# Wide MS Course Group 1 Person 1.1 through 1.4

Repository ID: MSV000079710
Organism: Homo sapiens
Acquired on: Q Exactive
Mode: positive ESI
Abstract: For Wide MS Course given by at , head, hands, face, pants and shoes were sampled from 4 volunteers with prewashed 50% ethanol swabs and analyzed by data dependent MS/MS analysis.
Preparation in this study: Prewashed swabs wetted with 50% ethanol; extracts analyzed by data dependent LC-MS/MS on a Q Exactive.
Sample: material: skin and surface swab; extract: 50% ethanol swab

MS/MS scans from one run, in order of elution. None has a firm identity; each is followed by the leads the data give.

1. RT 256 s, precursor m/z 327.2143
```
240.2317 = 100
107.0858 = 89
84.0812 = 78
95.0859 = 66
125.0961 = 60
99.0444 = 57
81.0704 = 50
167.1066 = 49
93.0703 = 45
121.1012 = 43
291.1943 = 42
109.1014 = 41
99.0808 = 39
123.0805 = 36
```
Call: Precursor loses 2 H2O to 291.1943. By mass alone: 125.0961 C8H13O+, 123.0805 C8H11O+, 121.1012 C9H13+, 109.1014 C8H13+, 107.0858 C8H11+, 99.0808 C6H11O+, 99.0444 C5H7O2+, 95.0859 C7H11+, 93.0703 C7H9+, 84.0812 C5H10N+, 81.0704 C6H9+. Commonly read as 84.0812 (lysine or pipecolate immonium), though other structures fit. Formula: undetermined. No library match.

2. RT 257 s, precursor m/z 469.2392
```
125.0961 = 100 C8H13O+
189.1146 = 68
97.1015 = 65 C7H13+
227.1273 = 59 C12H19O4+
133.1011 = 48 C10H13+
107.0858 = 45 C8H11+
81.0704 = 31 C6H9+
161.0960 = 31 C11H13O+
93.0704 = 30 C7H9+
83.0860 = 29 C6H11+
225.1116 = 25 C12H17O4+
109.1014 = 25 C8H13+
119.0856 = 24 C9H11+
189.0941 = 24
```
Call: Ion formula probably C22H38NaO9+.

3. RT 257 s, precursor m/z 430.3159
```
125.0961 = 100 C8H13O+
395.2804 = 53 C23H39O5+ (loss of H2O + NH3)
377.2684 = 49 C23H37O4+ (loss of 2 H2O + NH3)
359.2574 = 26 C23H35O3+ (loss of H9NO3)
133.1011 = 26 C10H13+
107.0858 = 26 C8H11+
151.1115 = 25 C10H15O+
109.1013 = 23 C8H13+
127.1118 = 23 C8H15O+
97.1015 = 22 C7H13+
99.0444 = 21 C5H7O2+
81.0704 = 21 C6H9+
221.1531 = 19 C14H21O2+
378.2717 = 18
```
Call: Ion C23H44NO6+, likely [M+NH4]+ of C23H40O6; structure open. (p = 0.90)

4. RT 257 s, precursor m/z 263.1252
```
263.1250 = 100 C13H20NaO4+ (precursor)
163.1115 = 24 C11H15O+ (loss of C2H5NaO3)
193.0856 = 20 C11H13O3+ (loss of C2H7NaO)
151.0753 = 14 C9H11O2+ (loss of C4H9NaO2)
99.0443 = 13 C5H7O2+ (loss of C8H13NaO2)
133.0648 = 9 C9H9O+ (loss of C4H11NaO3)
205.1221 = 9 C13H17O2+ (loss of H3NaO2)
95.0495 = 8 C6H7O+ (loss of C7H13NaO3)
81.0704 = 7 C6H9+ (loss of C7H11NaO4)
95.0858 = 7 C7H11+ (loss of C6H9NaO4)
107.0858 = 7 C8H11+ (loss of C5H9NaO4)
93.0702 = 7 C7H9+ (loss of C6H11NaO4)
121.1026 = 6
109.0650 = 6 C7H9O+ (loss of C6H11NaO3)
```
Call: Ion formula probably C13H20NaO4+. (p = 0.63)

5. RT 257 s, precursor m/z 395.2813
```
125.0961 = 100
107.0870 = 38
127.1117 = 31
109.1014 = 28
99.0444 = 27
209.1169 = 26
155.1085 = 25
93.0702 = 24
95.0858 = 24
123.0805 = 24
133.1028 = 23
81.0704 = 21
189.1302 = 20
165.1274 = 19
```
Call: By mass alone: 165.1274 C11H17O+, 127.1117 C8H15O+, 125.0961 C8H13O+, 123.0805 C8H11O+, 109.1014 C8H13+, 99.0444 C5H7O2+, 95.0858 C7H11+, 93.0702 C7H9+, 81.0704 C6H9+. Formula: undetermined. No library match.

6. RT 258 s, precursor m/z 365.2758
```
365.2766 = 100 C19H38N2NaO3+ (precursor)
307.2714 = 57 C17H36N2NaO+ (loss of C2H2O2)
126.0526 = 52 C4H9NNaO2+
262.2137 = 43 C15H29NNaO+ (loss of C4H9NO2)
240.2318 = 28 C15H30NO+ (loss of C4H8NNaO2)
308.2746 = 13
263.2171 = 9
241.2351 = 6
95.0859 = 3 C7H11+
99.0444 = 3 C5H7O2+
109.1014 = 3 C8H13+
81.0704 = 3 C6H9+
93.0702 = 2 C7H9+
127.0559 = 2
```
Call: Likely Lauramidopropyl betaine, CCCCCCCCCCCC(=O)NCCC[N+](C)(C)CC(=O)[O-] or a close isomer (C19H38N2O3, [M+Na]+). (p = 0.84).
Structure candidates for C19H38N2O3 [M+Na]+, most likely first: Lauramidopropyl betaine, CCCCCCCCCCCC(=O)NCCC[N+](C)(C)CC(=O)[O-] 0.84; something else 0.16

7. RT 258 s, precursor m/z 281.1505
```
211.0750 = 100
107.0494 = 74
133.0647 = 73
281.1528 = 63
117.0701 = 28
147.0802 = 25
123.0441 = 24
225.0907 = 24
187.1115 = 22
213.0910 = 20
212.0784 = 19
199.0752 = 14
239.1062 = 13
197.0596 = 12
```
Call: By mass alone: 123.0441 C7H7O2+, 117.0701 C9H9+, 107.0494 C7H7O+. Formula: undetermined. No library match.

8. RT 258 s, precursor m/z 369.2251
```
95.0859 = 100 C7H11+
109.1014 = 60 C8H13+
81.0704 = 33 C6H9+
125.0961 = 28 C8H13O+
93.0702 = 25 C7H9+
240.2317 = 24
107.0869 = 23
97.0651 = 22 C6H9O+
173.1194 = 18
121.1027 = 18
111.0806 = 18 C7H11O+
123.0804 = 17 C8H11O+
99.0454 = 17
133.1010 = 17 C10H13+
```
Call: Ion formula probably C20H33O6+. This ion alone may not settle the call. (p = 0.81)
